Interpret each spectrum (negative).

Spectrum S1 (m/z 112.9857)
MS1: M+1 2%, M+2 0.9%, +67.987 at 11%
51.9634  10.9
64.0276  10.1
68.9957  100.0 <CF3- (loss of CO2)>
110.0000  14.4
Interpretation: Tentatively Trifluoroacetic acid, O=C(O)C(F)(F)F (C2HF3O2, [M-H]-). Estimated probability 0.60. It comes off at 8.7 min. CE 40.
Candidates for C2HF3O2 [M-H]-, with the chance of each: Trifluoroacetic acid, O=C(O)C(F)(F)F: 60% | 2,2-difluoro-2-hydroxyacetyl fluoride, O=C(F)C(O)(F)F: 12% | 3,3,4-trifluorodioxetane, FC1OOC1(F)F: 5% | none of these: 23%

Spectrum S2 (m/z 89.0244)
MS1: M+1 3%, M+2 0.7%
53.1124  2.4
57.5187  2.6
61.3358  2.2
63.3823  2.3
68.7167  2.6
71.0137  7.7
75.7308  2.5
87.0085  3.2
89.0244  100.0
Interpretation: Composition C3H5O3-; not identified further. A better scan would help confirm this. It comes off at 8.7 min. CE 40.

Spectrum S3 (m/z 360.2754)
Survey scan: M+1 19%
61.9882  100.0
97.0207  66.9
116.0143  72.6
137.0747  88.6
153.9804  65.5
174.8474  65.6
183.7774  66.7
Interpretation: Ion formula probably C19H38NO5-. Much of the strong signal is not assigned to this ion. It comes off at 8.7 min. CE 40.

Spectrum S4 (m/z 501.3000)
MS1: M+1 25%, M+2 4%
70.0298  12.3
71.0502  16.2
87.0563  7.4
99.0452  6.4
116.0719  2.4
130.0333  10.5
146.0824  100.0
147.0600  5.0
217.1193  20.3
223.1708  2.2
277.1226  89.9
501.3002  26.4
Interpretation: Ranked ion formulas (unconfirmed): C25H45N2O6S-, score 0.90. Top candidate: [M-H]- of C25H46N2O6S. If C25H45N2O6S-: fragments: 277.1226 C11H21N2O4S-, 217.1193 C9H17N2O4-, 147.0600 C5H11N2OS-, 146.0824 C6H12NO3-, 130.0333 C5H8NOS-, 99.0452 C5H7O2-, 87.0563 C3H7N2O-, 71.0502 C4H7O-, 70.0298 C3H4NO-. It comes off at 8.7 min. CE 40.

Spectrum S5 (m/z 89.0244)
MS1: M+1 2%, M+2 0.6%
59.0139  2.4 <C2H3O2- (loss of CH2O)>
62.9208  2.4
71.0138  4.6 <C3H3O2- (loss of H2O)>
89.0244  100.0 <C3H5O3- precursor>
Interpretation: Likely formula C3H6O3 ([M-H]-, ion C3H5O3-). Estimated probability 0.89. It comes off at 8.7 min. CE 40.
Candidates for C3H6O3 [M-H]-, with the chance of each: 2-(hydroxymethyl)oxiran-2-ol, OCC1(O)CO1: 30% | Glyceraldehyde, O=CC(O)CO: 11% | Dihydroxyacetone, O=C(CO)CO: 7% | prop-1-ene-1,1,3-triol, OCC=C(O)O (in silico): 3% | none of these: 49%

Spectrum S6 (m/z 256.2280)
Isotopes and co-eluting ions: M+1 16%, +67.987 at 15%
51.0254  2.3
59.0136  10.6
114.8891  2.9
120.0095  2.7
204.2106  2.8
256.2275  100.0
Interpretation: Ion formula probably C15H30NO2-. A better scan would help confirm this. It comes off at 8.8 min. CE 40.

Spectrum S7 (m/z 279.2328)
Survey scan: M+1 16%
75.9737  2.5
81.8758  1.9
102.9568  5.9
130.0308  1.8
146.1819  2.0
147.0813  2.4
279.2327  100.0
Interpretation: Ion formula probably C18H31O2-. A better scan would help confirm this. It comes off at 8.8 min. CE 40.

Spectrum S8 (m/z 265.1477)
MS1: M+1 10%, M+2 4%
96.9601  100.0 <HO4S- (loss of C12H24)>
265.1477  86.3 <C12H25O4S- precursor>
Interpretation: Likely Dodecyl sulfate, CCCCCCCCCCCCOS(=O)(=O)O or a close isomer (C12H26O4S, [M-H]-). Estimated probability 0.80. It comes off at 8.8 min. CE 40.
Candidates for C12H26O4S [M-H]-, with the chance of each: Dodecyl sulfate, CCCCCCCCCCCCOS(=O)(=O)O: 80% | none of these: 20%

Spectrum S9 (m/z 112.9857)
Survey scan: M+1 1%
54.2762  10.0
66.4116  12.3
68.9957  100.0 <CF3- (loss of CO2)>
87.8157  10.7
92.3095  11.9
97.6716  12.0
Interpretation: [M-H]- of C2HF3O2, probably Trifluoroacetic acid, O=C(O)C(F)(F)F. A better scan would help confirm this. Estimated probability 0.77. It comes off at 8.8 min. CE 40.
Candidates for C2HF3O2 [M-H]-, with the chance of each: Trifluoroacetic acid, O=C(O)C(F)(F)F: 77% | none of these: 23%

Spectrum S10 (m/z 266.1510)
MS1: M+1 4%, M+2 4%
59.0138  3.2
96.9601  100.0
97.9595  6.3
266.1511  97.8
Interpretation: Likely Dodecyl sulfate, CCCCCCCCCCCCOS(=O)(=O)O or a close isomer (C12H26O4S, [M-H]-). The selected precursor is its M+1 isotope peak. Estimated probability 0.74. It comes off at 8.9 min. CE 40.

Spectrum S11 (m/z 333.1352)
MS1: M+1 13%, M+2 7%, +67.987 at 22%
96.9601  64.2 <HO4S->
215.2644  2.3
265.1477  100.0 <C12H25O4S- (loss of CHNaO2)>
296.9067  2.3
302.9867  2.7
Interpretation: Likely Dodecyl sulfate, CCCCCCCCCCCCOS(=O)(=O)O or a close isomer (C12H26O4S, [M-H+HCOONa]-). This ion alone may not settle the call. Estimated probability 0.73. It comes off at 8.9 min. CE 40.

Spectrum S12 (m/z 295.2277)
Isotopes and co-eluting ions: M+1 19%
57.0344  0.7
59.0137  1.1
113.0974  1.1
171.1029  12.5 <C9H15O3- (loss of C9H16)>
179.1446  0.8
183.1027  0.9
195.1391  10.5 <C12H19O2- (loss of C6H12O)>
277.2173  29.5 <C18H29O2- (loss of H2O)>
295.2280  100.0 <C18H31O3- precursor>
Interpretation: Tentatively the lipid FA 18:2;O (C18H32O3, [M-H]-). Estimated probability 0.58. It comes off at 8.9 min. CE 40.

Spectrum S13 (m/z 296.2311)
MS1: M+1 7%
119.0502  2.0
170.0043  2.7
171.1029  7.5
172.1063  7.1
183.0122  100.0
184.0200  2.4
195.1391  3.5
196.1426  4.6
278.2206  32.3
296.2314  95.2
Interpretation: Composition C18H31O3-; not identified further. The selected precursor is its M+1 isotope peak. It comes off at 8.9 min. CE 40.

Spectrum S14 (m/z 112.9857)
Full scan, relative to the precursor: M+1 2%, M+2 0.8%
52.2909  12.5
52.9338  10.9
60.6677  12.0
68.9958  100.0 <CF3- (loss of CO2)>
96.5631  11.4
98.2305  10.5
Interpretation: [M-H]- of C2HF3O2, probably Trifluoroacetic acid, O=C(O)C(F)(F)F. A better scan would help confirm this. Estimated probability 0.77. It comes off at 8.9 min. CE 40.
Candidates for C2HF3O2 [M-H]-, with the chance of each: Trifluoroacetic acid, O=C(O)C(F)(F)F: 77% | none of these: 23%

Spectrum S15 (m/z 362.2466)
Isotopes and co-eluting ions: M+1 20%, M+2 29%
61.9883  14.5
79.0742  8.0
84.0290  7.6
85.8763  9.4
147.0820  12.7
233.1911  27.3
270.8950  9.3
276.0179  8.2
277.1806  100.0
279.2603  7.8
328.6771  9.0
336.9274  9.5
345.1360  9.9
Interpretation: Ranked ion formulas (unconfirmed): C18H37NO4P-, score 0.29; C19H37ClNO3-, score 0.22. It comes off at 8.9 min. CE 40.

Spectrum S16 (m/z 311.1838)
59.0137  71.3 <C2H3O2->
79.9572  4.3
108.9907  4.2 <C3H2NaO3->
127.0012  4.2 <C3H4NaO4- (loss of C12H24O)>
174.9563  2.7
183.0121  59.4
184.0199  2.8
197.0278  38.3
198.0354  5.6
208.2495  2.6
211.0431  6.8
230.0244  2.4
243.1963  100.0 <C14H27O3- (loss of CHNaO2)>
293.2113  2.3
302.9922  2.3
Interpretation: Tentatively hydroxytetradecanoate, CCCCCCCCCCCC(O)CC(=O)O or a related isomer (C14H28O3, [M-H+HCOONa]-). This ion alone may not settle the call. Estimated probability 0.56. The spectrum may be mixed. It comes off at 8.9 min. CE 40.

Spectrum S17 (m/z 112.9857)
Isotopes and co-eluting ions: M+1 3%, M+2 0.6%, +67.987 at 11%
66.6551  9.4
68.9957  100.0 <CF3- (loss of CO2)>
77.9323  10.6
79.7697  12.2
Interpretation: Likely formula C2HF3O2 ([M-H]-, ion C2F3O2-). Likely class: Carboxylic acids and derivatives. A better scan would help confirm this. Estimated probability 0.92. It comes off at 9.0 min. CE 40.
Candidates for C2HF3O2 [M-H]-, with the chance of each: Trifluoroacetic acid, O=C(O)C(F)(F)F: 44% | 2,2-difluoro-2-hydroxyacetyl fluoride, O=C(F)C(O)(F)F: 10% | difluoromethyl carbonofluoridate, O=C(F)OC(F)F: 4% | none of these: 42%

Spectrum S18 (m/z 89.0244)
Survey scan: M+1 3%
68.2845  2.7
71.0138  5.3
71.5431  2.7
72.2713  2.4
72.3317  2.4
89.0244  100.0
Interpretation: Composition C3H5O3-; not identified further. A better scan would help confirm this. It comes off at 9.0 min. CE 40.

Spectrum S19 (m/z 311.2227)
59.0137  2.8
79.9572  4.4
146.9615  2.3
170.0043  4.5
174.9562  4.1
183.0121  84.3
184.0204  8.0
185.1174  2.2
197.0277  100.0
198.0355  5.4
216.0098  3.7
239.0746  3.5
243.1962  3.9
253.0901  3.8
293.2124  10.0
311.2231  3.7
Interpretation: Ion formula probably C18H31O4-. The spectrum may be mixed. It comes off at 9.0 min. CE 40.

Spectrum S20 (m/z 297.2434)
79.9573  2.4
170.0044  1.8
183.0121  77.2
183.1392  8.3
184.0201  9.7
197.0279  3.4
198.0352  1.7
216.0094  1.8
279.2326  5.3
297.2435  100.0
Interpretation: Likely formula C18H34O3 ([M-H]-, ion C18H33O3-). The spectrum may be mixed. It comes off at 9.0 min. CE 40.

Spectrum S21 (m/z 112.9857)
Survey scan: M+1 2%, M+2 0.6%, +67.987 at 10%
64.5752  10.8
68.9957  100.0 <CF3- (loss of CO2)>
74.1852  11.6
81.2910  10.8
84.9907  15.9 <CF3O- (loss of CO)>
91.2154  11.4
97.3840  12.2
Interpretation: Tentatively Trifluoroacetic acid, O=C(O)C(F)(F)F or a related isomer (C2HF3O2, [M-H]-). Estimated probability 0.52. It comes off at 9.0 min. CE 40.
Candidates for C2HF3O2 [M-H]-, with the chance of each: Trifluoroacetic acid, O=C(O)C(F)(F)F: 48% | none of these: 52%

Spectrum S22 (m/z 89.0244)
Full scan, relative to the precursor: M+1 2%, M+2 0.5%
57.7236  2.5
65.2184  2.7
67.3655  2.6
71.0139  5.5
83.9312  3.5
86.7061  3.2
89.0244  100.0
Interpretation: Composition C3H5O3-; not identified further. A better scan would help confirm this. It comes off at 9.0 min. CE 40.

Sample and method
Source: Mus musculus
Mass spectrometer: Thermo Q Exactive HF hybrid Orbitrap
Preparation in this study: Tissue homogenized in methanol-acetonitrile-water, freeze-dried, redissolved in 50% methanol; UPLC BEH C18 with Q Exactive HF, positive and negative mode, DDA MS1 120,000 resolution, m/z 70-1050.
Genotype: wild type
Time: 2 days
Material: brown adipose tissue
Method: negative mode, BEH C18
Treatment: cold exposure 4 C
Data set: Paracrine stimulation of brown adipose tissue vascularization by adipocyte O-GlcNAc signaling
